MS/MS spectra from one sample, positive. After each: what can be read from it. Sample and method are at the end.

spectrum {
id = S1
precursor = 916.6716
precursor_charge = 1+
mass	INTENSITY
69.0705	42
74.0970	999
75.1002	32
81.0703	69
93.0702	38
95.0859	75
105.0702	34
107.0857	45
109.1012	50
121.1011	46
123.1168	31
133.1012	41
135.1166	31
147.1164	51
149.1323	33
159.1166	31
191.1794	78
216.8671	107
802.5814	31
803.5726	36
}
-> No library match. No confident formula. Small ions: 95.0859 C7H11+, 81.0703 C6H9+, 74.0970 C4H12N+. tR 712 s.

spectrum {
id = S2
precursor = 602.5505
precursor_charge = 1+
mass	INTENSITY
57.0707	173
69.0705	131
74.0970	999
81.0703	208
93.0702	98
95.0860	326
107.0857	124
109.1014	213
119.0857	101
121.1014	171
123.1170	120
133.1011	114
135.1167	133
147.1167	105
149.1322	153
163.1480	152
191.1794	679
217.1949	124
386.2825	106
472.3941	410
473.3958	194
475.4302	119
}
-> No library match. No confident formula. Small ions: 163.1480 C12H19+, 119.0857 C9H11+, 109.1014 C8H13+, 107.0857 C8H11+, 95.0860 C7H11+, 93.0702 C7H9+, 81.0703 C6H9+, 74.0970 C4H12N+. tR 712 s.

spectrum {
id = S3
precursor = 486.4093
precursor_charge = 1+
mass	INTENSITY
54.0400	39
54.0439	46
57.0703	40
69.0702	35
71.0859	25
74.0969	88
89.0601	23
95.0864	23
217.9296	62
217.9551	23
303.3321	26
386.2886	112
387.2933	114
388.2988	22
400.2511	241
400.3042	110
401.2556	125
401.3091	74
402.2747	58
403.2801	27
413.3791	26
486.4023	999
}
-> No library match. No confident formula. Small ions: 89.0601 C4H9O2+, 74.0969 C4H12N+, 71.0859 C5H11+, 69.0702 C5H9+, 57.0703 C4H9+. tR 714 s.

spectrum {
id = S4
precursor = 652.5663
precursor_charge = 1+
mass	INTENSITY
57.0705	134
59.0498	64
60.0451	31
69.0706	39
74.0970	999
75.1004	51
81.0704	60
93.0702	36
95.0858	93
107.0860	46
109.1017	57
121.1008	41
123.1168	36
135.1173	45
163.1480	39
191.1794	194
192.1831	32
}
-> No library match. Tentative formulas, best first: C43H74NO3+ 0.70. If C43H74NO3+: fragment formulas: 191.1794 C14H23+, 109.1017 C8H13+, 107.0860 C8H11+, 95.0858 C7H11+, 81.0704 C6H9+, 74.0970 C4H12N+, 59.0498 C3H7O+, 57.0705 C4H9+. tR 715 s.

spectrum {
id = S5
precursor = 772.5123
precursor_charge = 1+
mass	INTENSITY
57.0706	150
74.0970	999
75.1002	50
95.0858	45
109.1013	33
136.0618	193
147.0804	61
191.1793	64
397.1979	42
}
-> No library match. No confident formula. Small ions: 136.0618 C5H6N5+, 74.0970 C4H12N+. Possible markers: 136.0618 (protonated adenine). tR 715 s.

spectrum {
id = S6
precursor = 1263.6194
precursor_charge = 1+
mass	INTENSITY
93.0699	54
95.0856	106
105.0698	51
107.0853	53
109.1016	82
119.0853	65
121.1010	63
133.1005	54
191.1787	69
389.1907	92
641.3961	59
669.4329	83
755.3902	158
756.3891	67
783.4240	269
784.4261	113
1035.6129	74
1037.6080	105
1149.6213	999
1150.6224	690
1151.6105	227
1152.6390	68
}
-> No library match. No confident formula. Small ions: 119.0853 C9H11+, 109.1016 C8H13+, 107.0853 C8H11+, 105.0698 C8H9+, 95.0856 C7H11+, 93.0699 C7H9+. tR 718 s.

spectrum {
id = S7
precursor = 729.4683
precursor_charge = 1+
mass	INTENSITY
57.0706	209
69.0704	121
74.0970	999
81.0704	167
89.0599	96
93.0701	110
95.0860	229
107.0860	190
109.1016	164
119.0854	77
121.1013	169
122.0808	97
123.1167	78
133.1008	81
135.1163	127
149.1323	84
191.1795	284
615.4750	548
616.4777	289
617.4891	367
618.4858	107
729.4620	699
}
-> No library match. No confident formula. Small ions: 149.1323 C11H17+, 119.0854 C9H11+, 109.1016 C8H13+, 107.0860 C8H11+, 95.0860 C7H11+, 93.0701 C7H9+, 89.0599 C4H9O2+, 81.0704 C6H9+, 74.0970 C4H12N+, 69.0704 C5H9+. tR 721 s.

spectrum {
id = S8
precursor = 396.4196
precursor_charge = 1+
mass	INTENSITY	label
55.0549	188	C4H7+
57.0705	487	C4H9+
69.0704	622	C5H9+
70.0738	40
71.0861	367	C5H11+
74.0969	49	C4H12N+
81.0704	346	C6H9+
83.0860	488	C6H11+
85.1016	171	C6H13+
86.0969	555	C5H12N+
87.1001	46
95.0859	97	C7H11+
97.1015	392	C7H13+
107.0491	46
107.0859	37
109.1014	55	C8H13+
111.1170	267	C8H15+
118.1228	999	C6H16NO+
119.1266	63
125.1327	78	C9H17+
157.1010	50
396.4194	37	C26H54NO+ (precursor)
}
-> Likely formula C26H53NO ([M+H]+, ion C26H54NO+). tR 725 s.

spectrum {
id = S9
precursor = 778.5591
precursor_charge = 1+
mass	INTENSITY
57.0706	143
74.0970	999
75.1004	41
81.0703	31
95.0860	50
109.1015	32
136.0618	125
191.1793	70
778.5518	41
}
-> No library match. No confident formula. Small ions: 136.0618 C5H6N5+, 95.0860 C7H11+, 74.0970 C4H12N+. tR 725 s.

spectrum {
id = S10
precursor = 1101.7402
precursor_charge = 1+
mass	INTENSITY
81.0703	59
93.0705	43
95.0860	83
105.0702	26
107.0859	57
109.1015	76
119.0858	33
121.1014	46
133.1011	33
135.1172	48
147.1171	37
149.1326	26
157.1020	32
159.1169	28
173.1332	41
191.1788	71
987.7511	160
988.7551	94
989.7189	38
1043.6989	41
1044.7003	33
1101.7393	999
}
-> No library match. No confident formula. Small ions: 149.1326 C11H17+, 119.0858 C9H11+, 109.1015 C8H13+, 107.0859 C8H11+, 105.0702 C8H9+, 95.0860 C7H11+, 93.0705 C7H9+, 81.0703 C6H9+. tR 726 s.

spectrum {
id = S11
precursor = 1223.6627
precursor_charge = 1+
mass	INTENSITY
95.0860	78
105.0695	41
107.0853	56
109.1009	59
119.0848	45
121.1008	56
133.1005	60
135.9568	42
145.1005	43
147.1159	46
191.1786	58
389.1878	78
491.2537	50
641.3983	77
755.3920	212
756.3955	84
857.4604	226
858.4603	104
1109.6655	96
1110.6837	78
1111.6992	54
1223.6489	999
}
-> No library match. No confident formula. Small ions: 107.0853 C8H11+, 95.0860 C7H11+. tR 726 s.

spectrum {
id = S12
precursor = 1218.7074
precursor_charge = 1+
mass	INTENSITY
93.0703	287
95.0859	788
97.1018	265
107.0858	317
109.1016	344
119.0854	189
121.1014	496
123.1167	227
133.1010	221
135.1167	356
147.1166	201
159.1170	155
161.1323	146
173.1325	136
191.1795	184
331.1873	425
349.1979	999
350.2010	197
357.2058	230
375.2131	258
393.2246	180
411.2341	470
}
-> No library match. No confident formula. Small ions: 161.1323 C12H17+, 119.0854 C9H11+, 109.1016 C8H13+, 107.0858 C8H11+, 97.1018 C7H13+, 95.0859 C7H11+, 93.0703 C7H9+. tR 727 s.

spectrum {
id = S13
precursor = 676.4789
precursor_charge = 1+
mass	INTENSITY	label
57.0705	75	C4H9+
74.0970	401	C4H12N+
81.0705	56	C6H9+
95.0860	66	C7H11+
109.1012	39
136.0618	999	C5H6N5+
137.0659	47
191.1793	68	C14H23+
}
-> Ion formula probably C40H62N5O4+. tR 728 s.

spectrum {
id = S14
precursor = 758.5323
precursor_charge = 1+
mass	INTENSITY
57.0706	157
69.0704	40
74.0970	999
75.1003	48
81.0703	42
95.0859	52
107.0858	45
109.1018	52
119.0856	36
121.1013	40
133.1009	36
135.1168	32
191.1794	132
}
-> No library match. Tentative formulas, best first: C41H77NO9P+ 0.81. Top candidate: [M+H]+ of C41H76NO9P. If C41H77NO9P+: assigned ions: 191.1794 C14H23+, 109.1018 C8H13+, 107.0858 C8H11+, 95.0859 C7H11+, 81.0703 C6H9+, 74.0970 C4H12N+, 69.0704 C5H9+, 57.0706 C4H9+. tR 730 s.

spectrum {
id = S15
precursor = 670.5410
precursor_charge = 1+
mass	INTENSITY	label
57.0706	100	C4H9+
60.0452	94
69.0705	56	C5H9+
74.0970	656
81.0704	83	C6H9+
83.0861	52	C6H11+
89.0602	158
93.0703	60	C7H9+
95.0859	195	C7H11+
107.0858	102	C8H11+
109.1015	153	C8H13+
121.1015	112
123.1172	68
133.0856	79
135.1167	110
136.0620	120
137.1326	54	C10H17+
149.1322	80	C11H17+
163.1478	65	C12H19+
177.1637	99	C13H21+
191.1794	999	C14H23+
192.1824	147
}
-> Ion formula probably C42H72NO5+. tR 732 s.

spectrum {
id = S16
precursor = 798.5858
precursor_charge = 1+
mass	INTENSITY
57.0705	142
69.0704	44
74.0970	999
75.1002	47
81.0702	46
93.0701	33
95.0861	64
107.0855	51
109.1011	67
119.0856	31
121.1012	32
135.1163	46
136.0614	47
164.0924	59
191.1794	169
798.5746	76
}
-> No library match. No confident formula. Small ions: 164.0924 C6H14NO4+, 109.1011 C8H13+, 107.0855 C8H11+, 95.0861 C7H11+, 74.0970 C4H12N+. tR 732 s.

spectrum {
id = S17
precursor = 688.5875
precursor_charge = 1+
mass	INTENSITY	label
57.0705	144	C4H9+
69.0705	45	C5H9+
74.0970	999
75.1001	59
81.0704	74	C6H9+
89.0602	81
93.0703	38
95.0861	99	C7H11+
107.0857	48	C8H11+
109.1016	71	C8H13+
121.1016	47
135.1171	52
136.0618	653
149.1324	45	C11H17+
150.0770	90	C5H12NO4+
159.1167	68
161.0962	52	C11H13O+
163.1480	45	C12H19+
173.1325	54
191.1792	229	C14H23+
192.1829	38
285.2211	41	C20H29O+
}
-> Ion formula probably C43H78NO5+. tR 733 s.

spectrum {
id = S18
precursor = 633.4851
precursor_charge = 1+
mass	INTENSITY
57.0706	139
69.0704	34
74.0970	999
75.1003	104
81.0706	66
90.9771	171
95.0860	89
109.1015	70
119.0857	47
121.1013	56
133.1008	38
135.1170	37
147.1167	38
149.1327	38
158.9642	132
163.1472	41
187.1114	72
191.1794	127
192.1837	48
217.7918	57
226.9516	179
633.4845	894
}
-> Ion formula C40H66NaO4+; adduct and structure open. Another ion of the same compound would help confirm this. Much of the strong signal is not assigned to this ion. tR 734 s.

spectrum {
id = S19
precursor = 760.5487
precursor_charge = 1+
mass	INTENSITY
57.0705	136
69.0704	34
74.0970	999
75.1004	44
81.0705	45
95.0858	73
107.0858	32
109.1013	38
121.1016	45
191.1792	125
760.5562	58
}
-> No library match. No confident formula. Small ions: 95.0858 C7H11+, 74.0970 C4H12N+. tR 741 s.

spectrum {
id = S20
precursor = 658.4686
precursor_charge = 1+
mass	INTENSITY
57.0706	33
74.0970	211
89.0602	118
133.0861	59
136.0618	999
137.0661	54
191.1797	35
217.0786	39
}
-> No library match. No confident formula. Small ions: 136.0618 C5H6N5+, 89.0602 C4H9O2+, 74.0970 C4H12N+. Possible markers: 136.0618 (protonated adenine). tR 746 s.

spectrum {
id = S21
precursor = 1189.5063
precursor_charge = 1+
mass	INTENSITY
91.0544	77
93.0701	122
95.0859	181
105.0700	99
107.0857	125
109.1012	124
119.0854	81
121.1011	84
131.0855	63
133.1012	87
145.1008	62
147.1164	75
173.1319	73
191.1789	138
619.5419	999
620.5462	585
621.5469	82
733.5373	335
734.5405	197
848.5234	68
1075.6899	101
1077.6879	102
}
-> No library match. No confident formula. Small ions: 119.0854 C9H11+, 109.1012 C8H13+, 107.0857 C8H11+, 105.0700 C8H9+, 95.0859 C7H11+, 93.0701 C7H9+, 91.0544 C7H7+. tR 748 s.

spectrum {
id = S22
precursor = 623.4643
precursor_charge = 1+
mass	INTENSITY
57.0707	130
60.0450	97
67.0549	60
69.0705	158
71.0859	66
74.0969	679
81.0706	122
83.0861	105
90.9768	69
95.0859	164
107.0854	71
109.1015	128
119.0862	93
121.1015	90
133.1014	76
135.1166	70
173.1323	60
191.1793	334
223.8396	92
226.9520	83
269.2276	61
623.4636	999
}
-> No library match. No confident formula. Small ions: 109.1015 C8H13+, 107.0854 C8H11+, 95.0859 C7H11+, 83.0861 C6H11+, 74.0969 C4H12N+, 71.0859 C5H11+. tR 750 s.

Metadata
Source given for the study: environmental samples
MS platform: Q Exactive HF
Study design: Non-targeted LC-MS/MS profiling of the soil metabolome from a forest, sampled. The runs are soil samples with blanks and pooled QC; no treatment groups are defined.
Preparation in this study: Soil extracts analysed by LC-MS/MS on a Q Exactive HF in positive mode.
Sample metadata: setting: forest; material: forest soil; method: positive mode LC-MS/MS, Q Exactive HF
Data set: Tuebingen Forest Soil Meta-Metabolome
MassIVE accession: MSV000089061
